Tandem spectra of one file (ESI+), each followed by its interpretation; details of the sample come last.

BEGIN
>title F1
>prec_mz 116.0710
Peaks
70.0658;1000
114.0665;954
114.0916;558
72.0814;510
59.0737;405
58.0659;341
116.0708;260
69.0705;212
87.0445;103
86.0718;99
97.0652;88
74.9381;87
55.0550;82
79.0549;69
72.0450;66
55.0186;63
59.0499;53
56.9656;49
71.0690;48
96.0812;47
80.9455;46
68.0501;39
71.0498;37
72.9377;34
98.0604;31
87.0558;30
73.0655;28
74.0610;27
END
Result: Losses from the precursor: CO2 to 72.0814, CH2O2 to 70.0658. Peaks explained: 87.0445 C4H7O2+, 72.0814 C4H10N+, 70.0658 C4H8N+, 58.0659 C3H8N+. [M+H]+ of C5H9NO2; best candidate, uncertain: Proline, O=C(O)C1CCCN1. Confidence 0.51. RT 94 s.
Structure candidates for C5H9NO2 [M+H]+, most likely first: Proline, O=C(O)C1CCCN1, p=0.51; Allylglycine, C=CCC(N)C(=O)O, p=0.07; something else, p=0.42

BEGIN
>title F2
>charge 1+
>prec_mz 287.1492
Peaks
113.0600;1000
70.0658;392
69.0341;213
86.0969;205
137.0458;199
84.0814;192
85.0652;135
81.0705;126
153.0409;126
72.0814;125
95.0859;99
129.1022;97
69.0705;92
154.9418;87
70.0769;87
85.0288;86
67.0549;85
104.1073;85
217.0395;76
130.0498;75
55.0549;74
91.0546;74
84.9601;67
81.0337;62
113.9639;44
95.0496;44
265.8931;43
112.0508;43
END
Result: Low-mass fragments fit 86.0969 C5H12N+, 85.0652 C5H9O+, 84.0814 C5H10N+, 70.0658 C4H8N+, 69.0341 C4H5O+. Commonly read as 86.0969 (leucine or isoleucine immonium), 84.0814 (lysine or pipecolate immonium), 70.0658 (proline immonium), though other structures fit. Ranked ion formulas (unconfirmed): C15H19N4O2+ 0.19. RT 95 s.

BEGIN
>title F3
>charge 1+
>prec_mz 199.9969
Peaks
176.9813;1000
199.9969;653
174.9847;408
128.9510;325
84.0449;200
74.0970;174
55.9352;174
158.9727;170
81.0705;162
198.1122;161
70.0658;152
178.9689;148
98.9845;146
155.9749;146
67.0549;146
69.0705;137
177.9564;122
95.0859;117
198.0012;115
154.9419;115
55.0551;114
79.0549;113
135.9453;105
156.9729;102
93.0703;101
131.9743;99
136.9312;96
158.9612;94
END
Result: Probably not a sample metabolite as such: iron adduct ion, FeC2H9N4O2Na+. This scan alone may not settle the call. Confidence 0.91. RT 96 s.

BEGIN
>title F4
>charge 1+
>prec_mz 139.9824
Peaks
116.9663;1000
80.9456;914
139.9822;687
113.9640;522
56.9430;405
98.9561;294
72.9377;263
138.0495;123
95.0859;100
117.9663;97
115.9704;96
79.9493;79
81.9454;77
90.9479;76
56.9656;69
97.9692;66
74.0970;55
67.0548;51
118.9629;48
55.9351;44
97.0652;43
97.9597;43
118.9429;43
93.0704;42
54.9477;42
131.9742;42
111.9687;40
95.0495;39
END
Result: Likely inorganic or metal-containing ion. Confidence 0.80. RT 97 s.

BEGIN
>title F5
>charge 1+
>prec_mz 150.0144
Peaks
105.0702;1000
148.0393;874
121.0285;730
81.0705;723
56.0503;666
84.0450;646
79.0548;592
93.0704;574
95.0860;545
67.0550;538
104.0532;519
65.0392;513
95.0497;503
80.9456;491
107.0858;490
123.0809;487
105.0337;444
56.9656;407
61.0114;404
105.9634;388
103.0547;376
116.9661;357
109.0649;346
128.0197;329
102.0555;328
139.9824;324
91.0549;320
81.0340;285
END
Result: No annotation. RT 97 s.

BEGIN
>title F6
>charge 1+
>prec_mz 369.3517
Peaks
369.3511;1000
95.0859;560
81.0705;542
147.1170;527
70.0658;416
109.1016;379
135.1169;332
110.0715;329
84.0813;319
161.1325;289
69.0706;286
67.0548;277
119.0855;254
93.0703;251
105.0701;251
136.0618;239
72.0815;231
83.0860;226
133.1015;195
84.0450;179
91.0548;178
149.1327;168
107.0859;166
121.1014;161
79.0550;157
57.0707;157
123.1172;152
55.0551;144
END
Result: Low-mass fragments fit 147.1170 C11H15+, 109.1016 C8H13+, 95.0859 C7H11+, 81.0705 C6H9+, 70.0658 C4H8N+. Commonly read as 70.0658 (proline immonium), though other structures fit. RT 97 s.

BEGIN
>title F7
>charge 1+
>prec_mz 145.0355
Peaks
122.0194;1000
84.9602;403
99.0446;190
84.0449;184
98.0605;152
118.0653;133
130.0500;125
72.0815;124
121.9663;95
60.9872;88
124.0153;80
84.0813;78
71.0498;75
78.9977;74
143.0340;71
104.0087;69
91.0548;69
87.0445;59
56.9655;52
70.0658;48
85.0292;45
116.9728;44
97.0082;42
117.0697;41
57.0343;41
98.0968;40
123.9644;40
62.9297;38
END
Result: Low-mass fragments fit 87.0445 C4H7O2+. RT 98 s.

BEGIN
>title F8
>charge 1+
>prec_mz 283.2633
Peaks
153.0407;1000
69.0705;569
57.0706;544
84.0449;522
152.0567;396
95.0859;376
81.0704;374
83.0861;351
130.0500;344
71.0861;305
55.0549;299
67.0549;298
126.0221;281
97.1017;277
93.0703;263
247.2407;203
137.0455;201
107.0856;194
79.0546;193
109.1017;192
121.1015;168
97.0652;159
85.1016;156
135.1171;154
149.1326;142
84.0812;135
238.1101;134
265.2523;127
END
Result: Low-mass fragments fit 95.0859 C7H11+, 83.0861 C6H11+, 81.0704 C6H9+, 69.0705 C5H9+, 57.0706 C4H9+. RT 98 s.

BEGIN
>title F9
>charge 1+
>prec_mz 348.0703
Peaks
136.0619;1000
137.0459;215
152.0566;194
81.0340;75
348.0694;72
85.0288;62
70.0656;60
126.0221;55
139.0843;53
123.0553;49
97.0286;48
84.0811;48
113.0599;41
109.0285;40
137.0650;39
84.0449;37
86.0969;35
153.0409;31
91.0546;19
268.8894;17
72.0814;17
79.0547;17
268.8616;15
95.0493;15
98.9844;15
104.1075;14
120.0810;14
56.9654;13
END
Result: Fragments: 137.0459 C5H5N4O+, 123.0553 C6H7N2O+, 97.0286 C5H5O2+, 85.0288 C4H5O2+, 81.0340 C5H5O+, 70.0656 C4H8N+. [M+H]+ of C10H14N5O7P; a weak lead is adenosine 5'-monophosphate, Nc1ncnc2c1ncn2C1OC(COP(=O)(O)O)C(O)C1O or something close to it. Confidence 0.59. RT 98 s.
Structure candidates for C10H14N5O7P [M+H]+, most likely first: adenosine 5'-monophosphate, Nc1ncnc2c1ncn2C1OC(COP(=O)(O)O)C(O)C1O, p=0.09; 2'-Adenylic acid, Nc1ncnc2c1ncn2C1OC(CO)C(O)C1OP(=O)(O)O, p=0.09; 3'-AMP, Nc1ncnc2c1ncn2C1OC(CO)C(OP(=O)(O)O)C1O, p=0.06; something else, p=0.76

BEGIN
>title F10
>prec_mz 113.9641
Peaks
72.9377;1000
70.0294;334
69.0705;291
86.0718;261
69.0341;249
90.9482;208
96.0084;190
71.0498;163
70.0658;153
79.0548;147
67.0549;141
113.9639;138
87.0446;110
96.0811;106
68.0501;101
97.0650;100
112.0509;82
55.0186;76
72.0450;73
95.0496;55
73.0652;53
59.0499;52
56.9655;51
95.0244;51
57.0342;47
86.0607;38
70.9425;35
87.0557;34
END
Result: Not annotated. RT 99 s.

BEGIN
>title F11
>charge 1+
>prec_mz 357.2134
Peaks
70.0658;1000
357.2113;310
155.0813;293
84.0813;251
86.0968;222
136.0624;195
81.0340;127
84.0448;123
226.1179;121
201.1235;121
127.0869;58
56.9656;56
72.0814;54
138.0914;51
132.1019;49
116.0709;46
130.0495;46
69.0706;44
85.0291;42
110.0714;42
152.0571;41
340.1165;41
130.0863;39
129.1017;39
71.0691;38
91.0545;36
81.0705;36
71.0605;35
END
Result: Fragment formulas: 155.0813 C7H11N2O2+, 70.0658 C4H8N+. Tentative composition C16H29N4O5+. Confidence 0.61. RT 99 s.
Structure candidates for C16H28N4O5 [M+H]+, most likely first: CCC(C)C(NC(=O)C(C)NC(=O)CNC(=O)C1CCCN1)C(=O)O (in silico), p=0.11; something else, p=0.89

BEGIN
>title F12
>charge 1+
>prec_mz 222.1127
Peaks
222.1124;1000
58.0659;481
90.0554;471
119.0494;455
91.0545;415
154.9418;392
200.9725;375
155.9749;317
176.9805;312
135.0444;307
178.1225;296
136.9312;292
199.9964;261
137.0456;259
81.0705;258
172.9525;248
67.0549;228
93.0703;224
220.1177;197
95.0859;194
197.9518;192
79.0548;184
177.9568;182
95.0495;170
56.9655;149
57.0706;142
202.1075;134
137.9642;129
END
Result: Losses from the precursor: C5H7NO3 to 93.0703. Tentative composition C12H16NO3+. Confidence 0.84. RT 100 s.

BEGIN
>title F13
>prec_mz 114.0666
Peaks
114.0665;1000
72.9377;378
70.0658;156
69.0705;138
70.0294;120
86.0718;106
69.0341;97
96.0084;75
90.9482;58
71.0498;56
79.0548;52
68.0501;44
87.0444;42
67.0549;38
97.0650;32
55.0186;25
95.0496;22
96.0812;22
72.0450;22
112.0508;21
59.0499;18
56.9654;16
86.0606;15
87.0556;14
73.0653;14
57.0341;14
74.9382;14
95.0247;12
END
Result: Losses from the precursor: CO to 86.0718. Tentative composition C4H8N3O+. This scan alone may not settle the call. RT 100 s.

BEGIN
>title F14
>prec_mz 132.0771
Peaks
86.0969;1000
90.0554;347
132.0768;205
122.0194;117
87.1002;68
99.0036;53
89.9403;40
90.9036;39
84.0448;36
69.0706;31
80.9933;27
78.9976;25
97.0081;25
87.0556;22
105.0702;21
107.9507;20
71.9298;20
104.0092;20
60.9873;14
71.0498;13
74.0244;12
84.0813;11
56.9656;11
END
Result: Composition C4H10N3O2+; not identified further. Much of the strong signal is not assigned to this ion. RT 101 s.

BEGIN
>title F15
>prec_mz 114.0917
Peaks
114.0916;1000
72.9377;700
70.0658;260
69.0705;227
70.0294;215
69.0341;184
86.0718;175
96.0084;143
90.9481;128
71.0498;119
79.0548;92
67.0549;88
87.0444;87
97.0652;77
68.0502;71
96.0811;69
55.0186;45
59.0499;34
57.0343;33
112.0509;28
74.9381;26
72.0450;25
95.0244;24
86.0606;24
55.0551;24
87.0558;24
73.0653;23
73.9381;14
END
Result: Losses from the precursor: NH3 to 97.0652, H2O + NH3 to 79.0548, CH3NO to 69.0705, C2H7N to 69.0341. Fragment formulas: 70.0658 C4H8N+, 70.0294 C3H4NO+, 69.0705 C5H9+. Ion C6H12NO+, likely [M+H]+ of C6H11NO; structure open. Confidence 0.82. RT 101 s.
Structure candidates, most likely first: Caprolactam, OC1=NCCCCC1 as [M+H]+, p=0.27; Aminocaproic acid, NCCCCCC(=O)O as [M+H-H2O]+, p=0.04; something else, p=0.69

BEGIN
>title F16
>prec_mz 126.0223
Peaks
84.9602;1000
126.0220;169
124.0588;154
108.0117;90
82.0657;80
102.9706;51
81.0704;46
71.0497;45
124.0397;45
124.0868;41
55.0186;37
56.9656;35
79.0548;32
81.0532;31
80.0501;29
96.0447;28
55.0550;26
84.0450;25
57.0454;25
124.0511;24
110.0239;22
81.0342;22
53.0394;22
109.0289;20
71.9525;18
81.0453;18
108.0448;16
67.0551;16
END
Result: Composition C2H8NO3S+; not identified further. Much of the strong signal is not assigned to this ion. RT 101 s.

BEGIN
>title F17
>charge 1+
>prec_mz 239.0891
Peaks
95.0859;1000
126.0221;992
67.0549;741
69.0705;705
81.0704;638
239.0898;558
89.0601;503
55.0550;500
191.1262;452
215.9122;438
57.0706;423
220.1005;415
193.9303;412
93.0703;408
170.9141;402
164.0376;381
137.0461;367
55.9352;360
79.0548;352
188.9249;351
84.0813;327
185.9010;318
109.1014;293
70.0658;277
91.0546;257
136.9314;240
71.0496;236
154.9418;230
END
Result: Low-mass fragments fit 95.0859 C7H11+, 89.0601 C4H9O2+, 81.0704 C6H9+, 69.0705 C5H9+, 67.0549 C5H7+. Commonly read as 89.0601 (polyethylene glycol unit), though other structures fit. RT 101 s.

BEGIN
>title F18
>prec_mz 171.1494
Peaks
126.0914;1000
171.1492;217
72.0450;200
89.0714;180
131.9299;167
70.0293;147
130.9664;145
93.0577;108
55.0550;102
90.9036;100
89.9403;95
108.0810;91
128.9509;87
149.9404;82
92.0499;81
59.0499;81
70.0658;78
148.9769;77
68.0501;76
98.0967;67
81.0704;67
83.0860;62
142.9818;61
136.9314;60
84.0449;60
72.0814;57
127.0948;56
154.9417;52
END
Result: Losses from the precursor: C2H7N to 126.0914. Ion C9H19N2O+, likely [M+H]+ of C9H18N2O; structure open. This scan alone may not settle the call. Confidence 0.71. RT 102 s.

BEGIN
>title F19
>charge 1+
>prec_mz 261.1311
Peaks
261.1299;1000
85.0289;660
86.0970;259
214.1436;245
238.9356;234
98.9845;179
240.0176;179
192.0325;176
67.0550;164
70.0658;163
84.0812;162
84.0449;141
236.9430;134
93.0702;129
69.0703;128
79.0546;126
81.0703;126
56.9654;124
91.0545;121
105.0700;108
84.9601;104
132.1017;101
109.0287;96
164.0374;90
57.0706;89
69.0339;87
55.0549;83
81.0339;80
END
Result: Low-mass fragments fit 86.0970 C5H12N+, 84.0812 C5H10N+, 84.0449 C4H6NO+, 70.0658 C4H8N+, 67.0550 C5H7+. Commonly read as 86.0970 (leucine or isoleucine immonium), 84.0812 (lysine or pipecolate immonium), 84.0449 (glutamate or glutamine fragment), though other structures fit. RT 104 s.

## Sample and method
Organism or sample type: Mus musculus
MS platform: Q Exactive
Extract: aqueous only, no organic extraction
Method: C8 column, positive mode, Q Exactive
Material: heart slices
Latitude and longitude as deposited: 35.19 N, 97.44 W
Dataset: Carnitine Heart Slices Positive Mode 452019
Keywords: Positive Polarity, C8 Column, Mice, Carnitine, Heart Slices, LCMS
